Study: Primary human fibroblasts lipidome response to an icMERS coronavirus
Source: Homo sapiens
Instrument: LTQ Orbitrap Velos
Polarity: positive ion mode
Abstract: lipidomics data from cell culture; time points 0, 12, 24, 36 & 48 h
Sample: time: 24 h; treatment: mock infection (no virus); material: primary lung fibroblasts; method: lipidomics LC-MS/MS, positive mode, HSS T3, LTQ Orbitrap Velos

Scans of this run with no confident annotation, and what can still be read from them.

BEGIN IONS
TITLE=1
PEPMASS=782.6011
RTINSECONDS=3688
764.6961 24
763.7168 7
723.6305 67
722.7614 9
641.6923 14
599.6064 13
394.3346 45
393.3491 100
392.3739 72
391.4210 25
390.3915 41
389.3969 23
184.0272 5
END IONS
Tentative composition C45H85NO7P+. A better scan would help confirm this.

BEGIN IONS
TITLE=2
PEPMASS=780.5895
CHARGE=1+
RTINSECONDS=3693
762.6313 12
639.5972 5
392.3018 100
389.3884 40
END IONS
Tentative composition C45H83NO7P+.

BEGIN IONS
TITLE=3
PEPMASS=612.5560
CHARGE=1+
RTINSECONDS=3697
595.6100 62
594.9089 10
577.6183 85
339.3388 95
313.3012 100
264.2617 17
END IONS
Ion formula C37H74NO5+; adduct and structure open. A better scan would help confirm this. Some main peaks are unassigned, so the spectrum may be mixed.

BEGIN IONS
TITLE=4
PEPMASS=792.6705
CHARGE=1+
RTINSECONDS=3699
614.6241 4 C42H80NO+
282.2796 14 C18H36NO+
265.2721 11
264.2688 100 C18H34N+
252.2692 13 C17H34N+
184.0737 6
END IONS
Tentatively the lipid HexCer 42:2;O2 (C48H91NO8, [M+H-H2O]+). (p = 0.70)

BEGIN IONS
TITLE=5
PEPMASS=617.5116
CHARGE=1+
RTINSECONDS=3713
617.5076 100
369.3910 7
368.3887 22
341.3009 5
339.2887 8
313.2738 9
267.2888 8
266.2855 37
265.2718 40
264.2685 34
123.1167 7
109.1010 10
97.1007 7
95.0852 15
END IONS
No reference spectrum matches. Formula: undetermined. Small ions: 123.1167 C9H15+, 109.1010 C8H13+, 97.1007 C7H13+, 95.0852 C7H11+.

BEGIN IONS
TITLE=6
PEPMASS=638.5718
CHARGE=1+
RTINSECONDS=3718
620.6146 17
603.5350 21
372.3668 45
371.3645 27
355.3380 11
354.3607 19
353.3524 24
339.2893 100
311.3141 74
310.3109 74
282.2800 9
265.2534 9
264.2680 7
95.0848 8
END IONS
Tentative composition C39H76NO5+.

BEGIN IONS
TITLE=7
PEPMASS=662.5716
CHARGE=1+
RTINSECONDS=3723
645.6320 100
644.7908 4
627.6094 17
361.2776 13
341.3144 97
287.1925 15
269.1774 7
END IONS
Ion formula C41H76NO5+; adduct and structure open. A better scan would help confirm this. Some main peaks are unassigned, so the spectrum may be mixed.

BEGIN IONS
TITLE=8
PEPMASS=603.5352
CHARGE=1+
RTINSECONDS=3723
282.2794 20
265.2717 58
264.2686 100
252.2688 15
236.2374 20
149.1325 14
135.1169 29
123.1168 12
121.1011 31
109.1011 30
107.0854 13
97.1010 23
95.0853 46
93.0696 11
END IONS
Ion formula C39H71O4+; adduct and structure open. A better scan would help confirm this. Some main peaks are unassigned, so the spectrum may be mixed.

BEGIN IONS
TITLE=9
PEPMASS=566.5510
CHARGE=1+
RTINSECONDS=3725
328.3524 24
310.3463 66 C21H44N+
300.3271 35 C19H42NO+
282.3279 100
END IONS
Ion C36H72NO3+, likely [M+H]+ of C36H71NO3; structure open. Likely class: Fatty Acyls. A better scan would help confirm this. (p = 0.92)

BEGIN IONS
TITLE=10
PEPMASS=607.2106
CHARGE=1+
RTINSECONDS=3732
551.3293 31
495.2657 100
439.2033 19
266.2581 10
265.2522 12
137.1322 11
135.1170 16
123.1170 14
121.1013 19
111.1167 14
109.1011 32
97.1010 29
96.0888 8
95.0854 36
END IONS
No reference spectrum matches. Formula: undetermined. Small ions: 137.1322 C10H17+, 135.1170 C10H15+, 123.1170 C9H15+, 121.1013 C9H13+, 111.1167 C8H15+, 109.1011 C8H13+, 97.1010 C7H13+, 95.0854 C7H11+.

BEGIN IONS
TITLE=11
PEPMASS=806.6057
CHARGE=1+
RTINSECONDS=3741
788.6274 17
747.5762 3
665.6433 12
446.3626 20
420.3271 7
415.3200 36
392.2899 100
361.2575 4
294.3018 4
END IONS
Ion formula C47H85NO7P+; adduct and structure open.

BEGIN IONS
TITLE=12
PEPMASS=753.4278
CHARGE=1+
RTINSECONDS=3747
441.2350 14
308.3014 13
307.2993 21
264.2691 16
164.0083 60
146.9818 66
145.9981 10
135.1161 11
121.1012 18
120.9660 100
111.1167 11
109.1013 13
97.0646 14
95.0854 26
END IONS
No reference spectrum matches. Formula: undetermined. Small ions: 135.1161 C10H15+, 121.1012 C9H13+, 111.1167 C8H15+, 109.1013 C8H13+, 95.0854 C7H11+.

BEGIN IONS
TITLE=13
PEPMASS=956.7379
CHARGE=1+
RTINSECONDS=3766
632.6350 7 C42H82NO2+
616.6403 7 C42H82NO+
614.6238 4 C42H80NO+
368.3893 3
282.2796 14 C18H36NO+
265.2721 10
264.2687 100 C18H34N+
252.2692 15 C17H34N+
END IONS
Tentatively the lipid Hex2Cer 42:1;O2 (C54H103NO13, [M+H-H2O]+). (p = 0.67)

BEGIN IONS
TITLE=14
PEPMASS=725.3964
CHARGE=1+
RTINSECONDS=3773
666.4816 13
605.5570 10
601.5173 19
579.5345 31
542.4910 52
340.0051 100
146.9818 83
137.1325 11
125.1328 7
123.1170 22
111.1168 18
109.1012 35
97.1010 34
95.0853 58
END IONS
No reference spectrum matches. Formula: undetermined. Small ions: 137.1325 C10H17+, 125.1328 C9H17+, 123.1170 C9H15+, 111.1168 C8H15+, 109.1012 C8H13+, 97.1010 C7H13+, 95.0853 C7H11+.

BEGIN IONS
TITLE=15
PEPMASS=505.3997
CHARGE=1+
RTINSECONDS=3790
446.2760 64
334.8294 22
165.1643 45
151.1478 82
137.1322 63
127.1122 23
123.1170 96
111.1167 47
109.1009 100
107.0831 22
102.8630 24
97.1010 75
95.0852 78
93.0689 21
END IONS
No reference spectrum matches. Ranked ion formulas (unconfirmed): C28H58O5P+ (score 0.10, explains 65%). Small ions: 165.1643 C12H21+, 151.1478 C11H19+, 137.1322 C10H17+, 127.1122 C8H15O+, 123.1170 C9H15+, 111.1167 C8H15+, 109.1009 C8H13+, 97.1010 C7H13+, 95.0852 C7H11+.

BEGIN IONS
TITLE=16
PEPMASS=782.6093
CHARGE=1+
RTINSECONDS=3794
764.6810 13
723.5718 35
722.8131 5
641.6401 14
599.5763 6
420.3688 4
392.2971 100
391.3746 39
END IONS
Ion formula C45H85NO7P+; adduct and structure open. A better scan would help confirm this.

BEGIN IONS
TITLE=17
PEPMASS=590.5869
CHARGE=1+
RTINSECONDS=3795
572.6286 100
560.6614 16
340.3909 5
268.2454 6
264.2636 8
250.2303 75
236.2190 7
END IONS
Ion formula C39H76NO2+; adduct and structure open. A better scan would help confirm this. Some main peaks are unassigned, so the spectrum may be mixed.

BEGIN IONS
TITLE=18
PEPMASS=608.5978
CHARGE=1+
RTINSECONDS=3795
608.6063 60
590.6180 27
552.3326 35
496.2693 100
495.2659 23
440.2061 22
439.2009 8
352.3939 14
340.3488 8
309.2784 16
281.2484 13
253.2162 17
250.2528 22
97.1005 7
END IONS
Tentative composition C39H78NO3+.

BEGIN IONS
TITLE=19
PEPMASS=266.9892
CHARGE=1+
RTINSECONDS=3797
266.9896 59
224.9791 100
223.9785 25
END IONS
Reads as inorganic or metal-containing ion. (p = 0.80)

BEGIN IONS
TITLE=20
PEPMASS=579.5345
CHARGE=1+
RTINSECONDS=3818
579.5349 100 C37H71O4+ (precursor)
267.2684 8 C18H35O+
249.2580 2 C18H33+
239.2373 13 C16H31O+
221.2266 3 C16H29+
165.1639 2 C12H21+
151.1483 3 C11H19+
137.1327 8 C10H17+
125.1325 3 C9H17+
123.1169 16 C9H15+
111.1168 7 C8H15+
109.1012 24 C8H13+
97.1010 14 C7H13+
95.0853 32 C7H11+
END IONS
Tentative composition C37H71O4+.

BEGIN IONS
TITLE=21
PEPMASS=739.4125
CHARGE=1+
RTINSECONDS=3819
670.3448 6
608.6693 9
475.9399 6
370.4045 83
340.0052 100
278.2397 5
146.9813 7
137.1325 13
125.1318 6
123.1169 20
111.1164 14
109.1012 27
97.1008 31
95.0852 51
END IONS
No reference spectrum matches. Formula: undetermined. Small ions: 137.1325 C10H17+, 125.1318 C9H17+, 123.1169 C9H15+, 111.1164 C8H15+, 109.1012 C8H13+, 97.1008 C7H13+, 95.0852 C7H11+.

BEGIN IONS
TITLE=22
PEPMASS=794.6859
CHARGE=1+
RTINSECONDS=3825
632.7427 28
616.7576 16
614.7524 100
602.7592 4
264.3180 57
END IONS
Ion formula C48H92NO7+; adduct and structure open. A better scan would help confirm this. Some main peaks are unassigned, so the spectrum may be mixed.

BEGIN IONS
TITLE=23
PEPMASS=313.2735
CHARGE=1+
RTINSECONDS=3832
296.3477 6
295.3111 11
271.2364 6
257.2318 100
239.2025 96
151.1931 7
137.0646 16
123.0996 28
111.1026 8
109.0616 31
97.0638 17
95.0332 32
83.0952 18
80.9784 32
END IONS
Ion formula C19H37O3+; adduct and structure open. A better scan would help confirm this. Some main peaks are unassigned, so the spectrum may be mixed.

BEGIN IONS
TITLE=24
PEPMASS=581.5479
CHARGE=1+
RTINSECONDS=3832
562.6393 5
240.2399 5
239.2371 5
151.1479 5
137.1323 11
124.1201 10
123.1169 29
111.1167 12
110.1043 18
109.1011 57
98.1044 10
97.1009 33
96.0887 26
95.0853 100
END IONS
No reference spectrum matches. Ranked ion formulas (unconfirmed): C37H73O4+ (score 0.20, explains 56%). Small ions: 137.1323 C10H17+, 123.1169 C9H15+, 111.1167 C8H15+, 109.1011 C8H13+, 97.1009 C7H13+, 95.0853 C7H11+.

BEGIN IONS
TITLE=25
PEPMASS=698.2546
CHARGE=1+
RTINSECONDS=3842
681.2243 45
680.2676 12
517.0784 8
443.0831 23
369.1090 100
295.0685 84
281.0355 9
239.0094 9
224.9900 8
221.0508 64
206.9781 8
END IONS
Reads as siloxane background ion. A better scan would help confirm this. (p = 0.93)

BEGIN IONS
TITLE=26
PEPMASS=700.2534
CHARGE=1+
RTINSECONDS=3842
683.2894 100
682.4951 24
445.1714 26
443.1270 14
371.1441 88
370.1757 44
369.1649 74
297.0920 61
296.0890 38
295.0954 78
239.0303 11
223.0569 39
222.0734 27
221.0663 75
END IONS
Reads as siloxane background ion. A better scan would help confirm this. (p = 0.93)

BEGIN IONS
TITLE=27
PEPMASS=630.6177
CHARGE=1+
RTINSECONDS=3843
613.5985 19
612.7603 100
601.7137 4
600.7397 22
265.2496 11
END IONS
Reads as inorganic or metal-containing ion. (p = 0.80)

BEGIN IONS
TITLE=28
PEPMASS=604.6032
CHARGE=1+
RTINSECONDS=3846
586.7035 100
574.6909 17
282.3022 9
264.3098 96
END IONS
Ion formula C40H78NO2+; adduct and structure open. A better scan would help confirm this. Some main peaks are unassigned, so the spectrum may be mixed.

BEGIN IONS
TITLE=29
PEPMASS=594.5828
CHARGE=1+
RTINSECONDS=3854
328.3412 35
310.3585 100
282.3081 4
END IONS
Ion formula C38H76NO3+; adduct and structure open. Likely class: Fatty Acyls. A better scan would help confirm this. (p = 0.98)
